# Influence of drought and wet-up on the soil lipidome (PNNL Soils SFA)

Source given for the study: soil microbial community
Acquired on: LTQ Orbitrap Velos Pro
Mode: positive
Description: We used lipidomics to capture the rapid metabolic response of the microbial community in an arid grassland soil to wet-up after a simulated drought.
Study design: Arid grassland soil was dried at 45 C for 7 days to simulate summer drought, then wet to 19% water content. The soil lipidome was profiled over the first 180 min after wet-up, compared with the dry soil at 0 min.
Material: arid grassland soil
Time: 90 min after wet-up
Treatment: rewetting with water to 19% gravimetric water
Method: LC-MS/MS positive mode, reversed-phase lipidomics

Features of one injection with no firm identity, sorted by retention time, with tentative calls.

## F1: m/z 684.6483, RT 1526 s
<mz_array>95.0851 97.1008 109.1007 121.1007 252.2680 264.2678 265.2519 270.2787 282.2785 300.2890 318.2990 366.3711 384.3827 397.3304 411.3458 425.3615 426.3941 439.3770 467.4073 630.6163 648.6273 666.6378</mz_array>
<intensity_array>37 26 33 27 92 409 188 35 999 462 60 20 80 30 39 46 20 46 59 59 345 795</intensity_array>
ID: Tentatively the lipid Cer 42:0;O4 (C42H85NO5, [M+H]+).
Peak formulas, by exact mass: 252.2680 C17H34N+ | 264.2678 C18H34N+ | 265.2519 C18H33O+ | 282.2785 C18H36NO+ | 300.2890 C18H38NO2+ | 318.2990 C18H40NO3+ | 384.3827 C24H50NO2+ | 630.6163 C42H80NO2+ | 648.6273 C42H82NO3+ | 666.6378 C42H84NO4+

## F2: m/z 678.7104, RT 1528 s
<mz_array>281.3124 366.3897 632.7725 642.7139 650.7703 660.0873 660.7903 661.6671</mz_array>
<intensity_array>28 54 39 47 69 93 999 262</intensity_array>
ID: Likely inorganic or metal-containing ion.

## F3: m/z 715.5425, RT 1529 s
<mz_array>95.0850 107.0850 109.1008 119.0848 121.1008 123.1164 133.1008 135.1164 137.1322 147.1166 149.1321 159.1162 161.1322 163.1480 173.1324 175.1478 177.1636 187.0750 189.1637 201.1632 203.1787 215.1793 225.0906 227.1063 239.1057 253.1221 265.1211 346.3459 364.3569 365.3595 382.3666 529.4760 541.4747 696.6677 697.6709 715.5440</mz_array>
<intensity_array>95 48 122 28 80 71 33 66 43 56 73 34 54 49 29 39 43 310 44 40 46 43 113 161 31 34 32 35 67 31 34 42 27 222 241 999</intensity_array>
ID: Best ion formula, uncertain: C51H71O2+.
Peak formulas, by exact mass: 95.0850 C7H11+ | 107.0850 C8H11+ | 109.1008 C8H13+ | 119.0848 C9H11+ | 121.1008 C9H13+ | 123.1164 C9H15+ | 133.1008 C10H13+ | 135.1164 C10H15+ | 137.1322 C10H17+ | 147.1166 C11H15+ | 149.1321 C11H17+ | 159.1162 C12H15+ | 161.1322 C12H17+ | 163.1480 C12H19+ | 173.1324 C13H17+ | 175.1478 C13H19+ | 177.1636 C13H21+ | 187.0750 C12H11O2+ | 189.1637 C14H21+ | 201.1632 C15H21+ | 203.1787 C15H23+ | 215.1793 C16H23+ | 225.0906 C15H13O2+ | 227.1063 C15H15O2+ | 239.1057 C16H15O2+ | 253.1221 C17H17O2+ | 265.1211 C18H17O2+ | 529.4760 C39H61+ | 541.4747 C40H61+ | 715.5440 C51H71O2+ (precursor)

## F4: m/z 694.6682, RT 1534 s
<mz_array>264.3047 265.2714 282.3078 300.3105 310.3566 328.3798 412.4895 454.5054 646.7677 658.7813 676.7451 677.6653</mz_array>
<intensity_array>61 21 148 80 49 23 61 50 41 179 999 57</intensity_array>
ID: The ion is C44H88NO4+. This scan alone may not settle the call. Much of the strong signal is not assigned to this ion.

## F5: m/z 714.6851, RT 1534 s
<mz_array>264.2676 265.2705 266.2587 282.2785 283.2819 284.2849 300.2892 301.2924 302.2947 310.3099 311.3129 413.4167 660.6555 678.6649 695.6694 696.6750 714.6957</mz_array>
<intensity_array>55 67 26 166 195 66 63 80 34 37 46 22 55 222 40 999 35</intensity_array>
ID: Best ion formula, uncertain: C44H90NO5+. What was isolated is the M+2 isotope of that ion.

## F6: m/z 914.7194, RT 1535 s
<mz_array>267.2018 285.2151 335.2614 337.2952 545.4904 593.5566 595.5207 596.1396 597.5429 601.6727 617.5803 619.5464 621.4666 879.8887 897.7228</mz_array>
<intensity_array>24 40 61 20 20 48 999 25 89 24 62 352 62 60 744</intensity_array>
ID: The ion is C59H96NO6+. This scan alone may not settle the call.

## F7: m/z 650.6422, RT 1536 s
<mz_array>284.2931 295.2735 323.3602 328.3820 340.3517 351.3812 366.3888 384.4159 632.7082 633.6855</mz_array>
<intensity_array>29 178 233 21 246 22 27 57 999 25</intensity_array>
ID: Best ion formula, uncertain: C42H84NO3+. Much of the strong signal is not assigned to this ion.

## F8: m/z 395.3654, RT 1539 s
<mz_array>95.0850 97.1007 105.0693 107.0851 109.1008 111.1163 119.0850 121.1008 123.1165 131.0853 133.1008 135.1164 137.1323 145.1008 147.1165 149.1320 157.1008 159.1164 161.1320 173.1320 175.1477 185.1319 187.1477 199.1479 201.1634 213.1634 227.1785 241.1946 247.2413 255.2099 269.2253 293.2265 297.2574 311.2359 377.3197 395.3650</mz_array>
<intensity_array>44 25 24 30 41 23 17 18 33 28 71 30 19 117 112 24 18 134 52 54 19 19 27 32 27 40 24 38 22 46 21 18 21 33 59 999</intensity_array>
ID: Best ion formula, uncertain: C29H47+.
Peak formulas, by exact mass: 95.0850 C7H11+ | 97.1007 C7H13+ | 105.0693 C8H9+ | 107.0851 C8H11+ | 109.1008 C8H13+ | 111.1163 C8H15+ | 119.0850 C9H11+ | 121.1008 C9H13+ | 123.1165 C9H15+ | 131.0853 C10H11+ | 133.1008 C10H13+ | 135.1164 C10H15+ | 137.1323 C10H17+ | 145.1008 C11H13+ | 147.1165 C11H15+ | 149.1320 C11H17+ | 157.1008 C12H13+ | 159.1164 C12H15+ | 161.1320 C12H17+ | 173.1320 C13H17+ | 175.1477 C13H19+ | 185.1319 C14H17+ | 187.1477 C14H19+ | 199.1479 C15H19+ | 201.1634 C15H21+ | 213.1634 C16H21+ | 227.1785 C17H23+ | 241.1946 C18H25+ | 247.2413 C18H31+ | 255.2099 C19H27+ | 269.2253 C20H29+ | 297.2574 C22H33+ | 395.3650 C29H47+ (precursor)
Structure candidates, most likely first: Ikshusterol, CCC(CCC(C)C1CCC2C3C(O)C=C4CC(O)CCC4(C)C3CCC12C)C(C)C as [M+H-2H2O]+ (0.19) | Stigmast-4-ene-3,6-diol, CCC(CCC(C)C1CCC2C3CC(O)C4=CC(O)CCC4(C)C3CCC12C)C(C)C as [M+H-2H2O]+ (0.04) | CCC(CCC(C)C1CCC2C3C=CC4=CC=CCC4(C)C3CCC12C)C(C)C as [M+H]+ (0.04) | something else (0.73)
